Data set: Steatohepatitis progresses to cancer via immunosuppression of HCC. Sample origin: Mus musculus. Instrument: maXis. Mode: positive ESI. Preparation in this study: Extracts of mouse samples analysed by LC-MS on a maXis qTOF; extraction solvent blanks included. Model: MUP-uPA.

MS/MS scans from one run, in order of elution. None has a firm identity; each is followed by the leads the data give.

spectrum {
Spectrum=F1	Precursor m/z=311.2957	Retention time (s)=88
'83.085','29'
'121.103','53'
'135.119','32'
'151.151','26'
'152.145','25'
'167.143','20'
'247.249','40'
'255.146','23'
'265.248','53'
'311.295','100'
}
Tentatively the lipid FA 18:1 ethyl ester (C20H38O2, [M+H]+). Some main peaks are unassigned, so the spectrum may be mixed.

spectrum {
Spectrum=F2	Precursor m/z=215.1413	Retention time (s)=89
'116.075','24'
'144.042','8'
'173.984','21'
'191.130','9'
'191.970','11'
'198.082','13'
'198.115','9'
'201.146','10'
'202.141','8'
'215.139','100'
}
Best ion formula, uncertain: C10H19N2O3+. This scan alone may not settle the call.

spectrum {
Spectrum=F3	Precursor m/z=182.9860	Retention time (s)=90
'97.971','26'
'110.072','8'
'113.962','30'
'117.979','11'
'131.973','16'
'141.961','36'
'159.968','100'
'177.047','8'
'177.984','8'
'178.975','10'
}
Reads as inorganic or metal-containing ion. Estimated probability 0.80.

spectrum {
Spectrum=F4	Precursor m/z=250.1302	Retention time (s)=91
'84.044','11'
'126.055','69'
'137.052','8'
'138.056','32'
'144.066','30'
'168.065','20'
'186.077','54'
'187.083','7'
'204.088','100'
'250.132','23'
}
Tentatively CCOC1OC(CO)C(O)C(O)C1NC(C)=O (C10H19NO6, [M+H]+). Class: Organooxygen compounds. Estimated probability 0.60.
Possible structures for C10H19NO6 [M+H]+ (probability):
  CCOC1OC(CO)C(O)C(O)C1NC(C)=O, p=0.60
  none of these, p=0.40
Peak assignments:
  204.088 = C8H14NO5+ (loss of C2H6O)
  186.077 = C8H12NO4+ (loss of C2H8O2)
  168.065 = C8H10NO3+ (loss of C2H10O3)
  144.066 = C6H10NO3+
  138.056 = C7H8NO2+
  126.055 = C6H8NO2+
  84.044 = C4H6NO+

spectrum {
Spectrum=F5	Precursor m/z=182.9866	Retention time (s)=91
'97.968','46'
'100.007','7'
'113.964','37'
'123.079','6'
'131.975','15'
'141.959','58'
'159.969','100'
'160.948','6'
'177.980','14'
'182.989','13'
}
Reads as inorganic or metal-containing ion. Estimated probability 0.80.

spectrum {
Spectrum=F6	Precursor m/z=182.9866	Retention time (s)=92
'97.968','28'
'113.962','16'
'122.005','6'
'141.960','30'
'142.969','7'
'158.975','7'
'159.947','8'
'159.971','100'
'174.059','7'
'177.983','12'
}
Reads as inorganic or metal-containing ion. Estimated probability 0.80.

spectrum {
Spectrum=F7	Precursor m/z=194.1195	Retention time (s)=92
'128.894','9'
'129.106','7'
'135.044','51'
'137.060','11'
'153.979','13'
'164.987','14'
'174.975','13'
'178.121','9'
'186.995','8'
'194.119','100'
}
Best ion formula, uncertain: C11H16NO2+. This scan alone may not settle the call.

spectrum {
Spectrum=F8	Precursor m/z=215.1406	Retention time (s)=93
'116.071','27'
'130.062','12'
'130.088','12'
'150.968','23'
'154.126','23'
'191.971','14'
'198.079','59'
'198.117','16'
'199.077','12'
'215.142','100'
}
Low-mass fragments fit 130.088 C6H12NO2+, 116.071 C5H10NO2+.

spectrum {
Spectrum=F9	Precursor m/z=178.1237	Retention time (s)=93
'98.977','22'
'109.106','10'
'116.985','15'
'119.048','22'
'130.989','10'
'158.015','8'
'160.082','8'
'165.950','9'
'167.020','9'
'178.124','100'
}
Best ion formula, uncertain: C11H16NO+. This scan alone may not settle the call.

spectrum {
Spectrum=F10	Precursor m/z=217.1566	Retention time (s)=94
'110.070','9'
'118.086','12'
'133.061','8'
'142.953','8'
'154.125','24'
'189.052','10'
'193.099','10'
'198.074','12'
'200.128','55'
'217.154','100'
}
The ion is C10H21N2O3+. This scan alone may not settle the call.

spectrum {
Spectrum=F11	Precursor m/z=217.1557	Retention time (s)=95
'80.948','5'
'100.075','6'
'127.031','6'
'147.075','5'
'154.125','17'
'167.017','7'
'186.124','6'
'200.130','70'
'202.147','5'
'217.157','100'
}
The ion is C10H21N2O3+. This scan alone may not settle the call.

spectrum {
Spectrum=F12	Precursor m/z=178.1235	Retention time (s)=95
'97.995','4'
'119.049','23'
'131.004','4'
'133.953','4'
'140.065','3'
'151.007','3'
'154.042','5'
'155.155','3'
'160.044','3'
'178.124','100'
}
The ion is C11H16NO+. This scan alone may not settle the call.

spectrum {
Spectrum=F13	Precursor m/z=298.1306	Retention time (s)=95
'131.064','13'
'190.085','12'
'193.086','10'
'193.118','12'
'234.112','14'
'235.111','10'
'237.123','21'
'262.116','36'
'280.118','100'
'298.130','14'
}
Best ion formula, uncertain: C14H20NO6+. Estimated probability 0.58.
Possible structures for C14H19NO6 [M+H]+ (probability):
  COc1ccc(C=NC2C(O)OC(CO)C(O)C2O)cc1, p=0.38
  none of these, p=0.62
Peak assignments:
  298.130 = precursor
  280.118 = C14H18NO5+ (loss of H2O)
  234.112 = C13H16NO3+ (loss of CH2O2 + H2O)
  193.086 = C11H13O3+
  190.085 = C11H12NO2+

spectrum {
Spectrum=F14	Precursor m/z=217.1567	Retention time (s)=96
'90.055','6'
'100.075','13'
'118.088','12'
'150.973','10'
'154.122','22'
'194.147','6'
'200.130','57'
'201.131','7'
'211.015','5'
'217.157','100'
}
The ion is C10H21N2O3+. This scan alone may not settle the call.

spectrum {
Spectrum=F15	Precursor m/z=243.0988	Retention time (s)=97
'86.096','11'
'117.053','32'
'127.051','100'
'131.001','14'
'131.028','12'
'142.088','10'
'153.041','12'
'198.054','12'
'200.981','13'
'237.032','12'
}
Ion C10H15N2O5+, likely [M+H]+ of C10H14N2O5; structure open. Estimated probability 0.84.
Possible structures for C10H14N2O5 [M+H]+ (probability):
  Thymidine, Cc1cn(C2CC(O)C(CO)O2)c(=O)[nH]c1=O, p=0.26
  none of these, p=0.74
Peak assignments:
  142.088 = C7H12NO2+
  127.051 = C5H7N2O2+
  117.053 = C5H9O3+
  86.096 = C5H12N+

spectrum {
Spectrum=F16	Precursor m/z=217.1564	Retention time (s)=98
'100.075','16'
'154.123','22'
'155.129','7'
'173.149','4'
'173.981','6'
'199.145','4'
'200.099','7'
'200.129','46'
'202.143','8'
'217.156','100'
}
Ion C10H21N2O3+, likely [M+H]+ of C10H20N2O3; structure open. This scan alone may not settle the call. Estimated probability 0.92.
Possible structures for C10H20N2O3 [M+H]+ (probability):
  2-(5-aminopentanoylamino)-3-methylbutanoic acid, CC(C)C(NC(=O)CCCCN)C(=O)O, p=0.17
  none of these, p=0.83
Peak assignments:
  217.156 = precursor
  200.129 = C10H18NO3+ (loss of NH3)
  199.145 = C10H19N2O2+ (loss of H2O)
  154.123 = C9H16NO+ (loss of CH5NO2)
  100.075 = C5H10NO+

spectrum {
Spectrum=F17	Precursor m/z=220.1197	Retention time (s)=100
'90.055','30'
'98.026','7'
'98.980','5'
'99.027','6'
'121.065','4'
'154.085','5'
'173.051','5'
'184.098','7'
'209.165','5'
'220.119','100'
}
Tentatively pantothenic acid, CC(C)(CO)C(O)C(=O)NCCC(=O)O or a related isomer (C9H17NO5, [M+H]+). Estimated probability 0.60.
Possible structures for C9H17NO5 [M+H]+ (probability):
  pantothenic acid, CC(C)(CO)C(O)C(=O)NCCC(=O)O, p=0.39
  none of these, p=0.61
Peak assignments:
  220.119 = precursor
  184.098 = C9H14NO3+ (loss of 2 H2O)
  154.085 = C8H12NO2+ (loss of CH6O3)
  121.065 = C8H9O+ (loss of CH9NO4)
  90.055 = C3H8NO2+

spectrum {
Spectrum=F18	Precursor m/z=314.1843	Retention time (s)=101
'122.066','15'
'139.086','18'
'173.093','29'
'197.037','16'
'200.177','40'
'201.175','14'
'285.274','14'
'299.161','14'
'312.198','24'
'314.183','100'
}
Unknown.

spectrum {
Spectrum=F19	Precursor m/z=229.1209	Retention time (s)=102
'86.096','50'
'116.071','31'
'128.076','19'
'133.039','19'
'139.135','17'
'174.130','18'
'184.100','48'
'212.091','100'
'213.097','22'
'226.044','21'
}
Ion C10H17N2O4+, likely [M+H]+ of C10H16N2O4; structure open. This scan alone may not settle the call. Estimated probability 0.87.
Possible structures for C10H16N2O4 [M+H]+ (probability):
  NC(=O)CCCC(=O)N1CCCC1C(=O)O (in silico), p=0.18
  CC(CC(N)=O)C(=O)N1CCCC1C(=O)O, p=0.04
  none of these, p=0.78
Peak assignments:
  212.091 = C10H14NO4+ (loss of NH3)
  133.039 = C7H5N2O+ (loss of C3H12O3)
  116.071 = C5H10NO2+
  86.096 = C5H12N+

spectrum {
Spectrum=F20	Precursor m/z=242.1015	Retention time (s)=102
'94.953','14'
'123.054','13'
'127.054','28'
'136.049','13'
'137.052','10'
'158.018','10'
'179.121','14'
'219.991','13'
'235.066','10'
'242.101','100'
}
Best ion formula, uncertain: C11H16NO5+. This scan alone may not settle the call.

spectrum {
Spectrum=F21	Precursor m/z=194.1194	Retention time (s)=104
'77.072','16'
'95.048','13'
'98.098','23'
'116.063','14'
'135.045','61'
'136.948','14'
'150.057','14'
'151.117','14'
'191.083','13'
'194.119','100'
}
The ion is C11H16NO2+. This scan alone may not settle the call.

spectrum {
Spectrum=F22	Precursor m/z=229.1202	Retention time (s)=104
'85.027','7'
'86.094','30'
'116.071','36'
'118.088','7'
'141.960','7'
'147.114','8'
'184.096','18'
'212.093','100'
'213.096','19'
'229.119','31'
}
Ion C10H17N2O4+, likely [M+H]+ of C10H16N2O4; structure open. Class: Carboxylic acids and derivatives. This scan alone may not settle the call. Estimated probability 0.91.
Possible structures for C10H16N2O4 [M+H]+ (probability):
  NC(=O)CCCC(=O)N1CCCC1C(=O)O (in silico), p=0.20
  CC(CC(N)=O)C(=O)N1CCCC1C(=O)O, p=0.04
  none of these, p=0.76
Peak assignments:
  229.119 = precursor
  212.093 = C10H14NO4+ (loss of NH3)
  184.096 = C9H14NO3+ (loss of CH3NO)
  147.114 = C6H15N2O2+ (loss of C4H2O2)
  118.088 = C5H12NO2+
  116.071 = C5H10NO2+
  85.027 = C4H5O2+

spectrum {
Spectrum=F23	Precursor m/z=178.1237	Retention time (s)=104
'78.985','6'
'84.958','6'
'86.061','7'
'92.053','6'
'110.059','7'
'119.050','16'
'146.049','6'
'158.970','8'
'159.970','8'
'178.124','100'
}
The ion is C11H16NO+. This scan alone may not settle the call.

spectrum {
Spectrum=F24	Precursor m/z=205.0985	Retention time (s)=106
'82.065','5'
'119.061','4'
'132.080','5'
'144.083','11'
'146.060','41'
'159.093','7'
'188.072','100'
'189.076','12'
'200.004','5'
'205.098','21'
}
[M+H]+ of C11H12N2O2, probably Tryptophan, NC(Cc1c[nH]c2ccccc12)C(=O)O. This scan alone may not settle the call. Estimated probability 0.85.
Possible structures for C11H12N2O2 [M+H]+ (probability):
  Tryptophan, NC(Cc1c[nH]c2ccccc12)C(=O)O, p=0.85
  none of these, p=0.15
Peak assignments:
  205.098 = precursor
  188.072 = C11H10NO2+ (loss of NH3)
  146.060 = C9H8NO+ (loss of C2H5NO)
  132.080 = C9H10N+ from *Cc1c[nH]c2ccccc12
  119.061 = C7H7N2+ (loss of C4H6O2)
  82.065 = C5H8N+

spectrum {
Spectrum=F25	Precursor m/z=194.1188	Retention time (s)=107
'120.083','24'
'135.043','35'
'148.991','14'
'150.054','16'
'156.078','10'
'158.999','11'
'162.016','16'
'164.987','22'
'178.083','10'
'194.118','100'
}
Best ion formula, uncertain: C11H16NO2+. This scan alone may not settle the call.

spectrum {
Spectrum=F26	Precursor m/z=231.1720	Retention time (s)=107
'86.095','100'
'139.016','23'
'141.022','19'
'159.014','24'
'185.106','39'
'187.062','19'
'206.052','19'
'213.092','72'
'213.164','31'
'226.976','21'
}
Unassigned.

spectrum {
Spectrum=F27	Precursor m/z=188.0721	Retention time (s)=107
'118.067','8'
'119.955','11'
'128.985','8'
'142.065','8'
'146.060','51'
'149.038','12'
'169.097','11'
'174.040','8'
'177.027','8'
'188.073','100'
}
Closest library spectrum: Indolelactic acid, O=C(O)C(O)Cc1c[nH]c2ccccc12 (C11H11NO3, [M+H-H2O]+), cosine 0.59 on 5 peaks; too weak to name it. Tentative formulas, best first: C11H10NO2+ 0.49. Mass differences fit CH2O2 to 142.065. Low-mass fragments fit 142.065 C10H8N+.

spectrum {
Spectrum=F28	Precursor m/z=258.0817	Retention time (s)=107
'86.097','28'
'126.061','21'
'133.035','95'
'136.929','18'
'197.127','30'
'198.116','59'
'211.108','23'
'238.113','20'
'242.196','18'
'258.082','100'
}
Low-mass fragments fit 86.097 C5H12N+. Possible markers: 86.097 (leucine or isoleucine immonium).

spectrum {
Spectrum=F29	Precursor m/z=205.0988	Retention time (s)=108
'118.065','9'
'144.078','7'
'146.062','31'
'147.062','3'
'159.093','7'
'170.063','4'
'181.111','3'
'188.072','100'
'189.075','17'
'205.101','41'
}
[M+H]+ of C11H12N2O2, probably Tryptophan, NC(Cc1c[nH]c2ccccc12)C(=O)O. Class: Indoles and derivatives. This scan alone may not settle the call. Estimated probability 0.87.
Possible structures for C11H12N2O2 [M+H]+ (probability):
  Tryptophan, NC(Cc1c[nH]c2ccccc12)C(=O)O, p=0.87
  none of these, p=0.13
Peak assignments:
  188.072 = C11H10NO2+ (loss of NH3)
  159.093 = C10H11N2+ tryptophan immonium
  118.065 = C8H8N+ from *c1c[nH]c2ccccc12

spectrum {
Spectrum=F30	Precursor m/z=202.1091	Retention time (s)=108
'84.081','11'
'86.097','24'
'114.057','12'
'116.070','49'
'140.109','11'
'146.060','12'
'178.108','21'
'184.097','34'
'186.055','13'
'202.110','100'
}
Tentative formulas, best first: C9H16NO4+ 0.67. Assuming C9H16NO4+: peaks explained: 184.097 C9H14NO3+, 116.070 C5H10NO2+, 114.057 C5H8NO2+, 86.097 C5H12N+, 84.081 C5H10N+.

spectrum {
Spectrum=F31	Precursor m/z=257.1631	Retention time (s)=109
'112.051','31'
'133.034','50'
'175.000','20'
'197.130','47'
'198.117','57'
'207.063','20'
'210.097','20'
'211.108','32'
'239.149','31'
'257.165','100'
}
Unassigned.

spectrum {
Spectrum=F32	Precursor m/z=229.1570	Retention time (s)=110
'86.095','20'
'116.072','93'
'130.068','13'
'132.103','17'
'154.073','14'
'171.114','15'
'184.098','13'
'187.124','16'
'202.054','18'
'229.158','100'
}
Mass differences fit C2H7N to 184.098.

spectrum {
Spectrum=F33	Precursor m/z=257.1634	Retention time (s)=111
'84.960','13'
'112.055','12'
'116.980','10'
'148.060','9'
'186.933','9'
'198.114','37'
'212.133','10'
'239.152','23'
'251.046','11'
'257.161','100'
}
Best ion formula, uncertain: C11H21N4O3+. This scan alone may not settle the call.

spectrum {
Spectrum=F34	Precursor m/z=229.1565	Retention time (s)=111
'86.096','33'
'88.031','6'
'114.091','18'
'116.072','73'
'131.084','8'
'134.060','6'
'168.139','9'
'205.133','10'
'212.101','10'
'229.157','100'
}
Ion C11H21N2O3+, likely [M+H]+ of C11H20N2O3; structure open. This scan alone may not settle the call. Estimated probability 0.86.
Possible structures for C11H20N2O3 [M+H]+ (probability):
  H-Ile-Pro-OH, CCC(C)C(N)C(=O)N1CCCC1C(=O)O, p=0.11
  Leucylproline, CC(C)CC(N)C(=O)N1CCCC1C(=O)O, p=0.07
  none of these, p=0.82
Peak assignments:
  229.157 = precursor
  168.139 = C10H18NO+ (loss of CH3NO2)
  134.060 = C8H8NO+ (loss of C3H13NO2)
  116.072 = C5H10NO2+
  114.091 = C6H12NO+
  86.096 = C5H12N+
